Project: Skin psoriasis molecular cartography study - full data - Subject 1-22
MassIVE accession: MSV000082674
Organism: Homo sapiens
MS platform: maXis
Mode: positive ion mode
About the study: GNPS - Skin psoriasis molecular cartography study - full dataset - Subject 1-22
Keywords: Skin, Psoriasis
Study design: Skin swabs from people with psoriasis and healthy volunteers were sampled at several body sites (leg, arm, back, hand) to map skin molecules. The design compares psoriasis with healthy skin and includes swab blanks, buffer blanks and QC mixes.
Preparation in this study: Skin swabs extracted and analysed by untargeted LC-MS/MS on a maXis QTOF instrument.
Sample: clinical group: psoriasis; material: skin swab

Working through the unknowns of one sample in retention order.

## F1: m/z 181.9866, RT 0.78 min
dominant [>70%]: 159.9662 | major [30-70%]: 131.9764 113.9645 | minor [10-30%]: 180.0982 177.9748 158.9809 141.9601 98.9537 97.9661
Reads as inorganic or metal-containing ion. Estimated probability 0.80.

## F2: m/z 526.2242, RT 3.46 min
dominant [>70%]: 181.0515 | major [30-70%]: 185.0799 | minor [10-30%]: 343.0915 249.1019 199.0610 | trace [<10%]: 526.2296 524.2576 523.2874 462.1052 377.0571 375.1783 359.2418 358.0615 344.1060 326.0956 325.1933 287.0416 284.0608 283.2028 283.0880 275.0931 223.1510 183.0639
Best ion formula, uncertain: C25H36NO11+. A better scan would help confirm this. Estimated probability 0.85.
Peaks:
m/z 181.0515 C12H7NO+•
m/z 183.0639 C9H11O4+
m/z 185.0799 C9H13O4+
m/z 199.0610 C9H11O5+
m/z 284.0608 C8H14NO10+
m/z 343.0915 C14H17NO9+•
m/z 375.1783 C21H27O6+ (loss of C4H9NO5)
m/z 526.2296 C25H36NO11+ precursor

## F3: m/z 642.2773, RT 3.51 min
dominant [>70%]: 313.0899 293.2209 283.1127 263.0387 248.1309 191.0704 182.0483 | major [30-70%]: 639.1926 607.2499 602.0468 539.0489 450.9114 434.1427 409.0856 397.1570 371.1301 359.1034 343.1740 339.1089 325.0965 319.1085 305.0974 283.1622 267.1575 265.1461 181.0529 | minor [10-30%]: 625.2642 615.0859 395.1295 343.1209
Best ion formula, uncertain: C30H44NO14+. A better scan would help confirm this. Estimated probability 0.76.
Peaks:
m/z 181.0529 C12H7NO+•
m/z 191.0704 C11H11O3+
m/z 263.0387 C9H11O9+
m/z 265.1461 C18H19NO+•
m/z 267.1575 C15H23O4+
m/z 283.1127 C21H15O+
m/z 305.0974 C23H13O+
m/z 313.0899 C14H17O8+
m/z 325.0965 C18H15NO5+•
m/z 339.1089 C16H19O8+
m/z 343.1209 C12H23O11+
m/z 343.1740 C17H27O7+
m/z 409.0856 C14H19NO13+•
m/z 434.1427 C21H24NO9+

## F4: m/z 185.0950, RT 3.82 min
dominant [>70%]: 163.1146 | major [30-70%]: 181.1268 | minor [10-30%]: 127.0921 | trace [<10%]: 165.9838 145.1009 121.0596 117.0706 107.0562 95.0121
By mass alone: 145.1009 C11H13+, 117.0706 C9H9+.

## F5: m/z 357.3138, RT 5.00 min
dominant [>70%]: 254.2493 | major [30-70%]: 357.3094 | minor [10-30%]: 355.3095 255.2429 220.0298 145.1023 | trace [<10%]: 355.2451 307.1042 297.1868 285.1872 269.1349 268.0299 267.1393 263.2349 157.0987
Best ion formula, uncertain: C20H41N2O3+. A better scan would help confirm this. Estimated probability 0.72.
Peaks:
m/z 254.2493 C16H32NO+ (loss of C4H9NO2)
m/z 255.2429 C15H31N2O+ (loss of C5H10O2)
m/z 263.2349 C18H31O+ (loss of C2H10N2O2)
m/z 357.3094 C20H41N2O3+ precursor
Chance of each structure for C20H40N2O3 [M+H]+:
carboxymethyl-dimethyl-[3-(tridecanoylamino)propyl]azanium, CCCCCCCCCCCCC(=O)NCCC[N+](C)(C)CC(=O)[O-]: 11%
something else: 89%

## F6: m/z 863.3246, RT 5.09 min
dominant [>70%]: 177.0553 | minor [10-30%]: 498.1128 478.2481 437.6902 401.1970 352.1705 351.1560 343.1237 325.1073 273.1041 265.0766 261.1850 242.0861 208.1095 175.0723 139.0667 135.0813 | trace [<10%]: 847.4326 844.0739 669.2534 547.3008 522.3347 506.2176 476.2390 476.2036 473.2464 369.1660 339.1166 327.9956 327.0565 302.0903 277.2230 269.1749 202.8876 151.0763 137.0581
By mass alone: 151.0763 C9H11O2+, 135.0813 C9H11O+.

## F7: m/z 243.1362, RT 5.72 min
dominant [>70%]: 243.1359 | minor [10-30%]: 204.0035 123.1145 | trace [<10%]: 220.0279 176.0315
Best ion formula, uncertain: C14H20NaO2+.

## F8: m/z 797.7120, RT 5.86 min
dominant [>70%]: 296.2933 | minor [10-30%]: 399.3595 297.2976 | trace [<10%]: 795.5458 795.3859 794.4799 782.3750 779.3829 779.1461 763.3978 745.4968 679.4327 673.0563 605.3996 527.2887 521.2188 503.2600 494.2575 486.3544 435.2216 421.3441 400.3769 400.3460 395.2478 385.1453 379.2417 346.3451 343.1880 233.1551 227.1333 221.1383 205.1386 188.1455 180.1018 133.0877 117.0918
Tentatively pendecamaine, CCCCCCCCCCCCCCCC(=O)NCCC[N+](C)(C)CC(=O)[O-] or a related isomer (C23H46N2O3, [2M+H]+). This ion alone may not settle the call. Estimated probability 0.53.
Peaks:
m/z 117.0918 C6H13O2+
m/z 180.1018 C10H14NO2+
m/z 227.1333 C6H19N4O5+
m/z 233.1551 C15H21O2+
m/z 296.2933 C19H38NO+
m/z 400.3769 C24H50NO3+
m/z 486.3544 C25H48N3O6+
